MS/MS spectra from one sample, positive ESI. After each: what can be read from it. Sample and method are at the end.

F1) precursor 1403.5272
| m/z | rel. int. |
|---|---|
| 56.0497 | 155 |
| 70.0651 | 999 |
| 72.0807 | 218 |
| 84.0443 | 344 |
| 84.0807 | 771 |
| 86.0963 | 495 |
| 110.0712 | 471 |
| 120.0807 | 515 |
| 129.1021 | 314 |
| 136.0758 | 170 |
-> Small ions: 136.0758 C8H10NO+, 129.1021 C6H13N2O+, 120.0807 C8H10N+, 110.0712 C5H8N3+, 86.0963 C5H12N+, 84.0807 C5H10N+, 84.0443 C4H6NO+, 72.0807 C4H10N+, 70.0651 C4H8N+, 56.0497 C3H6N+. Often a marker: 136.0758 (tyrosine immonium), 120.0807 (phenylalanine immonium), 110.0712 (histidine immonium); isomers are possible. Retention 4.9 min.

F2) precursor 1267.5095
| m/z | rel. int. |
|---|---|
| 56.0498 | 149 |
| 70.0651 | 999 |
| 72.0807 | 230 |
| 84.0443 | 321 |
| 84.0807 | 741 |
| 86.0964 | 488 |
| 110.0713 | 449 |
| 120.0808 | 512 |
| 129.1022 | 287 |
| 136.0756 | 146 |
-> Small ions: 136.0756 C8H10NO+, 129.1022 C6H13N2O+, 120.0808 C8H10N+, 110.0713 C5H8N3+, 86.0964 C5H12N+, 84.0807 C5H10N+, 84.0443 C4H6NO+, 72.0807 C4H10N+, 70.0651 C4H8N+, 56.0498 C3H6N+. Often a marker: 120.0808 (phenylalanine immonium), 110.0713 (histidine immonium), 86.0964 (leucine or isoleucine immonium); isomers are possible. Retention 4.9 min.

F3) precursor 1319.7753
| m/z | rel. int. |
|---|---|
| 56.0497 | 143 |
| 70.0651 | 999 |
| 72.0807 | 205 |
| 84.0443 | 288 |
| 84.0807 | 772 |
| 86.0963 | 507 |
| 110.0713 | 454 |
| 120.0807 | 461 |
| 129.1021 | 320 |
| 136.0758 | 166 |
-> Small ions: 136.0758 C8H10NO+, 129.1021 C6H13N2O+, 120.0807 C8H10N+, 110.0713 C5H8N3+, 86.0963 C5H12N+, 84.0807 C5H10N+, 84.0443 C4H6NO+, 72.0807 C4H10N+, 70.0651 C4H8N+, 56.0497 C3H6N+. Often a marker: 136.0758 (tyrosine immonium), 120.0807 (phenylalanine immonium), 110.0713 (histidine immonium); isomers are possible. Retention 4.9 min.

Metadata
Species: Mus musculus
Acquired on: Q Exactive
Preparation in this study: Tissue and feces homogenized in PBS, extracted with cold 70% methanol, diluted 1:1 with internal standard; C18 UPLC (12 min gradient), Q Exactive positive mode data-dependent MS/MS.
Genotype: wild type
Extract: 70% methanol
Material: feces
Project: BAAT knockout mouse metabolome
